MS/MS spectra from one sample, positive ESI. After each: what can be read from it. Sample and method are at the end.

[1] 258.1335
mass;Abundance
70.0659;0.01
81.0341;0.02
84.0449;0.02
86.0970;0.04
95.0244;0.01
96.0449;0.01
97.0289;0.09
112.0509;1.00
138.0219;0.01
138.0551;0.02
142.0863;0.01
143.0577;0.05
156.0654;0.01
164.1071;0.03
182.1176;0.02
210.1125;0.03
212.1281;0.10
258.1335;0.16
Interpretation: Ion formula probably C12H20NO5+. This spectrum alone may not be enough to confirm it. tR 2.2 min.

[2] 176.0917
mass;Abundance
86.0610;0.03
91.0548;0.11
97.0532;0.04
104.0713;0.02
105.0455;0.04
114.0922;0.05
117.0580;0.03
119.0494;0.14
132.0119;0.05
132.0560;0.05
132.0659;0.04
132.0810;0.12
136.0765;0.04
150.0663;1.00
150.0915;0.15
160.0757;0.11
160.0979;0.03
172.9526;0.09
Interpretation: The ion is C7H14NO4+. This scan alone may not settle the call. Much of the strong signal is not assigned to this ion. tR 2.3 min.

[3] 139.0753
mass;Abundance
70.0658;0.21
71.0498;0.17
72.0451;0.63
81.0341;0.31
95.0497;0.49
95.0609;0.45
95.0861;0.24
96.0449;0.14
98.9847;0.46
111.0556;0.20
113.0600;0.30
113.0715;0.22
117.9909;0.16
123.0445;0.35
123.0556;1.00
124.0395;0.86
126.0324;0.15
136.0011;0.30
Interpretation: Neutral losses: CO2 to 95.0861. Fragments with one fitting formula: 123.0556 C6H7N2O+, 123.0445 C7H7O2+, 113.0600 C6H9O2+, 111.0556 C5H7N2O+, 96.0449 C5H6NO+, 95.0861 C7H11+, 95.0609 C5H7N2+, 95.0497 C6H7O+, 81.0341 C5H5O+, 72.0451 C3H6NO+, 71.0498 C4H7O+, 70.0658 C4H8N+. No formula scored well. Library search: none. tR 2.3 min.

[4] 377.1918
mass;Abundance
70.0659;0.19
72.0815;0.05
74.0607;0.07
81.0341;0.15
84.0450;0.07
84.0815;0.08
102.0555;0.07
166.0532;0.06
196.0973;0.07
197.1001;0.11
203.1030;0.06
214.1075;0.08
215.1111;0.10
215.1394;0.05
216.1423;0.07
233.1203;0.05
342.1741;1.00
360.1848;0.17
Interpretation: Fragments with one fitting formula: 102.0555 C4H8NO2+, 84.0815 C5H10N+, 84.0450 C4H6NO+, 81.0341 C5H5O+, 74.0607 C3H8NO+. No formula scored well. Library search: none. tR 2.3 min.

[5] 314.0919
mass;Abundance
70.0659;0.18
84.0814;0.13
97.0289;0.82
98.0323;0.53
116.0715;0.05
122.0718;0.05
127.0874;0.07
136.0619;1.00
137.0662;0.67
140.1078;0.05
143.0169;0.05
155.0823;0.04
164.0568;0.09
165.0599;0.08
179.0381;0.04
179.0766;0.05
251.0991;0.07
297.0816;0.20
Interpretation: Likely 5'-Deoxy-5'-(methylsulfinyl)adenosine, C[S+]([O-])CC1OC(n2cnc3c(N)ncnc32)C(O)C1O or a close isomer (C11H15N5O4S, [M+H]+). Likely class: 5'-deoxyribonucleosides. (p = 0.70). tR 2.3 min.
Fragment ions: 70.0659: C4H8N+; 84.0814: C5H10N+; 97.0289: C5H5O2+; 116.0715: C5H10NO2+; 122.0718: C6H8N3+; 127.0874: C6H11N2O+; 136.0619: C5H6N5+; 140.1078: C8H14NO+; 143.0169: C6H7O2S+; 155.0823: C7H11N2O2+; 164.0568: C6H6N5O+
Candidates for C11H15N5O4S [M+H]+, with the chance of each: 35% 5'-Deoxy-5'-(methylsulfinyl)adenosine, C[S+]([O-])CC1OC(n2cnc3c(N)ncnc32)C(O)C1O; 65% other

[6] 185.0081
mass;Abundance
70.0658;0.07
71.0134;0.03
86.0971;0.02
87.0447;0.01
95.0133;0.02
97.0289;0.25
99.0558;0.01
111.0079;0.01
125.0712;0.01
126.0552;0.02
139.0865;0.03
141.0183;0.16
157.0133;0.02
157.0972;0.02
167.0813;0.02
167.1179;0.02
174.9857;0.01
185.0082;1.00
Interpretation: Neutral losses: CO2 to 141.0183. Fragments with one fitting formula: 157.0133 C6H5O5+, 97.0289 C5H5O2+, 95.0133 C5H3O2+, 71.0134 C3H3O2+. No formula scored well. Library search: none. tR 2.2 min.

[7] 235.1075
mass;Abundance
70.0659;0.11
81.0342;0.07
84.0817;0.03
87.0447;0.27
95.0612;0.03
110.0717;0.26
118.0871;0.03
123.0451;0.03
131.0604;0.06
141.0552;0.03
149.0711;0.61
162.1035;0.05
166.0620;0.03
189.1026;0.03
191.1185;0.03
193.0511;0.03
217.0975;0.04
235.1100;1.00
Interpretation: Fragments with one fitting formula: 141.0552 C7H9O3+, 131.0604 C8H7N2+, 110.0717 C5H8N3+, 87.0447 C4H7O2+, 81.0342 C5H5O+. No formula scored well. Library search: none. tR 2.3 min.

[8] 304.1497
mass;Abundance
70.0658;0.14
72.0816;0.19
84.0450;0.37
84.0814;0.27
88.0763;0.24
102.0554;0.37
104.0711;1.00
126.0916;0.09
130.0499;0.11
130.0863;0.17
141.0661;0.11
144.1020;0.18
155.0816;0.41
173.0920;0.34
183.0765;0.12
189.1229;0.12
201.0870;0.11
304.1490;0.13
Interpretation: Ion formula probably C12H22N3O6+. (p = 0.60). tR 2.3 min.
Fragment ions: 70.0658: C4H8N+; 72.0816: C4H10N+; 84.0450: C4H6NO+; 84.0814: C5H10N+; 88.0763: C4H10NO+; 102.0554: C4H8NO2+; 104.0711: C4H10NO2+; 126.0916: C7H12NO+; 130.0499: C5H8NO3+; 130.0863: C6H12NO2+; 141.0661: C6H9N2O2+; 144.1020: C7H14NO2+; 155.0816: C7H11N2O2+; 173.0920: C7H13N2O3+; 183.0765: C8H11N2O3+; 189.1229: C8H17N2O3+; 201.0870: C8H13N2O4+; 304.1490: C12H22N3O6+ precursor

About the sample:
Organism or sample type: Streptomyces cattleya
Mass spectrometer: Q Exactive
Extract: PBS
Genotype: wild type
Medium: R5A
Study: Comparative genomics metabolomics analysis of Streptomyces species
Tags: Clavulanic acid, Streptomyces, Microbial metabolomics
